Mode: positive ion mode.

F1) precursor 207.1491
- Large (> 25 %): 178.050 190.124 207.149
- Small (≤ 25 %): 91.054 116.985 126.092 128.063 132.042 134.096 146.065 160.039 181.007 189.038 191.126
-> C12H19N2O+; most likely C12H18N2O as [M+H]+. No structure assigned. RT 157 s.

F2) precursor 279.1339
- Large (> 25 %): 116.070 [C5H10NO2+ (C9H9NO2 lost)] 136.075 [C8H10NO+ (C6H9NO3 lost)] 260.150
- Small (≤ 25 %): 86.097 [C5H12N+ (C9H7NO4 lost)] 91.054 [C7H7+ (C7H12N2O4 lost)] 119.048 [C8H7O+ (C6H12N2O3 lost)] 137.079 145.073 147.046 214.144 232.157 242.141 243.139 279.133 [C14H19N2O4+ precursor]
-> Likely tyrosyl-proline, NC(Cc1ccc(O)cc1)C(=O)N1CCCC1C(=O)O or a close isomer (C14H18N2O4, [M+H]+). Class: Carboxylic acids and derivatives. (p = 0.75). RT 153 s.
Structure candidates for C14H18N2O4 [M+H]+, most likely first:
- tyrosyl-proline, NC(Cc1ccc(O)cc1)C(=O)N1CCCC1C(=O)O (43%)
- none of these (57%)

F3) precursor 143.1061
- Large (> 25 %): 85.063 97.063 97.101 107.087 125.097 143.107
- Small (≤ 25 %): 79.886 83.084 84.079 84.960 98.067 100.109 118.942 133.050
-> Best ion formula, uncertain: C8H15O2+. A better scan would help confirm this. RT 159 s.

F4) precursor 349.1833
- Large (> 25 %): 153.054 [C8H9O3+ (C6H21NaO5 lost)] 185.081 [C9H13O4+ (C5H17NaO4 lost)] 349.184 [C14H30NaO8+ precursor]
- Small (≤ 25 %): 84.079 86.096 110.035 125.059 [C7H9O2+] 126.064 127.038 [C6H7O3+] 154.061 186.086 211.075 347.184 347.205
-> Likely heptaethylene glycol, OCCOCCOCCOCCOCCOCCOCCO (C14H30O8, [M+Na]+). Class: Organooxygen compounds. This ion alone may not settle the call. (p = 0.83). RT 164 s.

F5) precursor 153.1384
- Large (> 25 %): 136.112 [C9H14N+ (NH3 lost)] 153.138 [C9H17N2+ precursor]
- Small (≤ 25 %): 82.063 84.078 88.018 91.057 94.065 [C6H8N+ (C3H9N lost)] 108.082 118.046 120.084 123.100 134.096 135.099 137.112
-> The ion is C9H17N2+. A better scan would help confirm this. (p = 0.94). RT 156 s.

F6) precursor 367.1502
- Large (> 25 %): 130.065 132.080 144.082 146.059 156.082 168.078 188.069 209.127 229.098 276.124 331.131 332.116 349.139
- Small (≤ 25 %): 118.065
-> Tentatively 1-beta-D-Glucopyranosyl-L-tryptophan, NC(Cc1cn(C2OC(CO)C(O)C(O)C2O)c2ccccc12)C(=O)O (C17H22N2O7, [M+H]+). RT 155 s.

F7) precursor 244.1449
- Large (> 25 %): 132.029 226.134 [C14H16N3+ (H2O lost)] 244.145 [C14H18N3O+ precursor]
- Small (≤ 25 %): 84.082 86.023 86.096 [C5H12N+ (C9H6N2O lost)] 112.086 [C5H10N3+ (C9H8O lost)] 118.065 [C8H8N+ (C6H10N2O lost)] 130.065 [C9H8N+ (C5H10N2O lost)] 155.060 [C10H7N2+ (C4H11NO lost)] 157.075 [C10H9N2+ (C4H9NO lost)] 199.121 209.111 227.136
-> C14H18N3O+; most likely C14H17N3O as [M+H]+. No structure assigned. A better scan would help confirm this. (p = 0.73). RT 164 s.

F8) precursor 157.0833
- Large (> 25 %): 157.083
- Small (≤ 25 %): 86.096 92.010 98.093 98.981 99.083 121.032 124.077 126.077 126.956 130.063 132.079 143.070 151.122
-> No confident match or formula. RT 151 s.

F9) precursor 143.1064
- Large (> 25 %): 85.064 [C5H9O+ (C3H6O lost)] 107.084 [C8H11+ (2 H2O lost)] 125.097 143.106 [C8H15O2+ precursor]
- Small (≤ 25 %): 83.087 84.961 86.096 97.100 [C7H13+ (CH2O2 lost)] 113.961 115.052 116.992 117.069 118.048 126.099
-> The ion is C8H15O2+. A better scan would help confirm this. (p = 0.97). RT 158 s.
Structure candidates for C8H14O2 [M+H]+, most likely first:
- CCCC1CCCC(=O)O1 (32%)
- gamma-Octanolactone, CCCCC1CCC(=O)O1 (7%)
- 6,7-dimethyloxepan-2-one, CC1CCCC(=O)OC1C (6%)
- none of these (55%)

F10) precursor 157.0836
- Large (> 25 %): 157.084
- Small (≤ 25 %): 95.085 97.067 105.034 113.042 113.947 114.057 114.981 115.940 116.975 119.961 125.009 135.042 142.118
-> Best ion formula, uncertain: C6H14NaO3+. A better scan would help confirm this. RT 147 s.

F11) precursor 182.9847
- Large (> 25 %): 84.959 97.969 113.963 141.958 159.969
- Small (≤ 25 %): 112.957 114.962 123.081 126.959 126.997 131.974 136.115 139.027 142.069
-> Likely inorganic or metal-containing ion. (p = 0.65). RT 144 s.

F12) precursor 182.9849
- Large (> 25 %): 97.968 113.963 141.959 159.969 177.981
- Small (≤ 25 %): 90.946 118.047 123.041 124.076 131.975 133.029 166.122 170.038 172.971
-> Likely inorganic or metal-containing ion. A better scan would help confirm this. (p = 0.78). RT 142 s.

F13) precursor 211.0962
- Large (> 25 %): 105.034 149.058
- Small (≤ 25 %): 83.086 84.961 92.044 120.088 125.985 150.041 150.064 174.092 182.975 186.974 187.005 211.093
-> The ion is C11H15O4+. A better scan would help confirm this. RT 142 s.

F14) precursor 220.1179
- Large (> 25 %): 90.055 [C3H8NO2+ (C6H10O3 lost)] 202.107 [C9H16NO4+ (H2O lost)] 220.118 [C9H18NO5+ precursor]
- Small (≤ 25 %): 85.065 [C5H9O+ (C4H9NO4 lost)] 98.023 [C4H4NO2+ (C5H14O3 lost)] 103.074 [C5H11O2+ (*C(O)C(C)(C)CO)] 105.034 113.062 116.035 [C4H6NO3+ (*C(=O)NCCC(=O)O)] 124.077 142.085 [C7H12NO2+ (C2H6O3 lost)] 184.097 203.114 209.068
-> Likely pantothenic acid, CC(C)(CO)C(O)C(=O)NCCC(=O)O (C9H17NO5, [M+H]+). (p = 0.82). RT 146 s.
Structure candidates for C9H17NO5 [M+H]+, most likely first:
- pantothenic acid, CC(C)(CO)C(O)C(=O)NCCC(=O)O (82%)
- none of these (18%)

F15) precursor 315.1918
- Large (> 25 %): 149.059 [C9H9O2+ (C6H18N2O3 lost)] 315.192 [C15H27N2O5+ precursor]
- Small (≤ 25 %): 105.033 [C7H5O+] 134.096 [C9H12N+ (C6H15NO5 lost)] 177.139 191.155 [C12H19N2+ (C3H8O5 lost)] 216.123 [C10H18NO4+ (C5H9NO lost)] 219.149 [C13H19N2O+ (C2H8O4 lost)] 233.164 [C14H21N2O+ (CH6O4 lost)] 237.160 261.159 [C15H21N2O2+ (3 H2O lost)] 279.170 [C15H23N2O3+ (2 H2O lost)] 297.180 [C15H25N2O4+ (H2O lost)] 313.175
-> C15H27N2O5+; most likely C15H26N2O5 as [M+H]+. No structure assigned. A better scan would help confirm this. (p = 0.76). RT 160 s.

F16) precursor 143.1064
- Large (> 25 %): 85.064 [C5H9O+ (C3H6O lost)] 97.101 [C7H13+ (CH2O2 lost)] 107.085 [C8H11+ (2 H2O lost)] 125.096 [C8H13O+ (H2O lost)] 143.106 [C8H15O2+ precursor]
- Small (≤ 25 %): 81.069 [C6H9+ (C2H6O2 lost)] 83.049 [C5H7O+ (C3H8O lost)] 83.085 [C6H11+ (C2H4O2 lost)] 98.059 108.090 115.093 121.116 126.100 128.106
-> C8H15O2+; most likely C8H14O2 as [M+H]+. No structure assigned. (p = 0.78). RT 156 s.

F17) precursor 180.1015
- Large (> 25 %): 91.053 [C7H7+ (C3H7NO2 lost)] 134.096 [C9H12N+ (CH2O2 lost)] 135.104 [C9H13N+•] 180.102 [C10H14NO2+ precursor]
- Small (≤ 25 %): 95.973 97.967 113.964 116.982 124.074 133.076 136.109 147.108 157.973 162.080
-> C10H14NO2+; most likely C10H13NO2 as [M+H]+. No structure assigned. (p = 0.84). RT 146 s.

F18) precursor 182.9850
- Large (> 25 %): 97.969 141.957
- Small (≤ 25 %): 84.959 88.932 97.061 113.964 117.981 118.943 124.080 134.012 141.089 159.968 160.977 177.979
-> Likely inorganic or metal-containing ion. (p = 0.65). RT 143 s.

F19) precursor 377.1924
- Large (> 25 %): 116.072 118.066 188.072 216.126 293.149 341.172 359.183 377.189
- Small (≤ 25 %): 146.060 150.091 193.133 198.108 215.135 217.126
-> Best ion formula, uncertain: C16H29N2O8+. A better scan would help confirm this. RT 152 s.

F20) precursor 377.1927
- Large (> 25 %): 215.143 [C15H19O+ (CH10N2O7 lost)] 216.122 [C10H18NO4+ (C6H11NO4 lost)] 293.149 [C15H21N2O4+ (CH8O4 lost)] 341.172 359.181 [C16H27N2O7+ (H2O lost)] 377.190 [C16H29N2O8+ precursor]
- Small (≤ 25 %): 84.080 [C5H10N+] 116.071 [C5H10NO2+] 188.071 [C11H10NO2+ (C5H19NO6 lost)] 198.113 234.136 [C13H18N2O2+•] 294.156 [C15H22N2O4+•] 342.169 360.181
-> C16H29N2O8+; most likely C16H28N2O8 as [M+H]+. No structure assigned. Class: Carboxylic acids and derivatives. (p = 0.93). RT 151 s.
Structure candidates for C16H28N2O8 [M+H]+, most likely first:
- CC(C)C(NCC(=O)C(O)C(O)C(O)CO)C(=O)N1CCCC1C(=O)O (in silico) (14%)
- none of these (86%)

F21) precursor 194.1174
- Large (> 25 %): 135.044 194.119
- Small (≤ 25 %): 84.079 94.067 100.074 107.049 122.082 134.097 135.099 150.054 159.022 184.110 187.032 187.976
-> Mass differences fit C3H9N to 135.044, C2H4O2 to 134.097. Fragments with one fitting formula: 134.097 C9H12N+, 107.049 C7H7O+. Candidate ion formulas, none certain: C11H16NO2+ (32% of fragment height). RT 148 s.

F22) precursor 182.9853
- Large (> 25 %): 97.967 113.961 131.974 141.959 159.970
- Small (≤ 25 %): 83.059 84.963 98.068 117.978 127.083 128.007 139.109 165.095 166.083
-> Likely inorganic or metal-containing ion. (p = 0.80). RT 144 s.

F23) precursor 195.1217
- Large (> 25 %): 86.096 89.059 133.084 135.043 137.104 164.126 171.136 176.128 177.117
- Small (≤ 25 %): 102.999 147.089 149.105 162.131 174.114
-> Fragments with one fitting formula: 89.059 C4H9O2+, 86.096 C5H12N+. Often a marker: 89.059 (polyethylene glycol unit), 86.096 (leucine or isoleucine immonium); isomers are possible. RT 152 s.

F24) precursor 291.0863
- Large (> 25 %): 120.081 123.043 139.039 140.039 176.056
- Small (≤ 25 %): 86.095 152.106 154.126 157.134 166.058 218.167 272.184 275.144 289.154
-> Fragments with one fitting formula: 139.039 C7H7O3+. RT 162 s.

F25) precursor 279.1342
- Large (> 25 %): 116.070 [C5H10NO2+ (C9H9NO2 lost)] 136.075 [C8H10NO+ (C6H9NO3 lost)] 260.150
- Small (≤ 25 %): 86.098 91.053 [C7H7+ (C7H12N2O4 lost)] 98.096 [C6H12N+ (C8H7NO4 lost)] 114.091 [C6H12NO+ (C8H7NO3 lost)] 117.072 119.049 [C8H7O+ (C6H12N2O3 lost)] 137.079 145.072 214.144 242.143 279.137
-> Likely tyrosyl-proline, NC(Cc1ccc(O)cc1)C(=O)N1CCCC1C(=O)O or a close isomer (C14H18N2O4, [M+H]+). Class: Carboxylic acids and derivatives. (p = 0.75). RT 153 s.
Structure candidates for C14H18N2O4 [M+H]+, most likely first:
- tyrosyl-proline, NC(Cc1ccc(O)cc1)C(=O)N1CCCC1C(=O)O (33%)
- none of these (67%)

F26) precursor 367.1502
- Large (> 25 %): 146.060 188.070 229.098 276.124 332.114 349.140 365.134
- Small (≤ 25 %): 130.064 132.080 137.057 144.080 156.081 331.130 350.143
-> The ion is C17H23N2O7+. RT 153 s.

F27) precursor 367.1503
- Large (> 25 %): 118.064 [C8H8N+] 130.064 144.081 [C10H10N+] 146.059 [C9H8NO+] 156.079 188.070 [C11H10NO2+ (C6H13NO5 lost)] 229.097 [C13H13N2O2+ (C4H10O5 lost)] 276.124 331.129 332.116 349.141
- Small (≤ 25 %): 132.079 143.071 218.064
-> The ion is C17H23N2O7+. A better scan would help confirm this. (p = 0.95). RT 154 s.

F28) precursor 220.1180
- Large (> 25 %): 90.055 [C3H8NO2+ (C6H10O3 lost)] 184.100 202.108 220.118 [C9H18NO5+ precursor]
- Small (≤ 25 %): 85.065 [C5H9O+ (C4H9NO4 lost)] 86.098 98.024 [C4H4NO2+ (C5H14O3 lost)] 103.075 [C5H11O2+ (*C(O)C(C)(C)CO)] 105.034 [C7H5O+ (C2H13NO4 lost)] 124.077 142.087 149.011 174.110 185.098
-> Likely pantothenic acid, CC(C)(CO)C(O)C(=O)NCCC(=O)O (C9H17NO5, [M+H]+). Class: Organooxygen compounds. A better scan would help confirm this. (p = 0.87). RT 144 s.
Structure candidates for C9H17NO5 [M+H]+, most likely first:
- pantothenic acid, CC(C)(CO)C(O)C(=O)NCCC(=O)O (87%)
- none of these (13%)

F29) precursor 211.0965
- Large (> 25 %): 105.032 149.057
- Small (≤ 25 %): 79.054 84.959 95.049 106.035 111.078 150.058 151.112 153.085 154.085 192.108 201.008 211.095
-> The ion is C11H15O4+. A better scan would help confirm this. Much of the strong signal is not assigned to this ion. RT 144 s.

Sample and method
Organism or sample type: Homo sapiens
Acquired on: maXis
Study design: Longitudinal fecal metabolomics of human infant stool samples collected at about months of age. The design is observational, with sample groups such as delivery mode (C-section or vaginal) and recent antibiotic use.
Extract: 90% EtOH
Treatment: antibiotic use within <6 months
Material: stool
Clinical group: vaginal birth
Title: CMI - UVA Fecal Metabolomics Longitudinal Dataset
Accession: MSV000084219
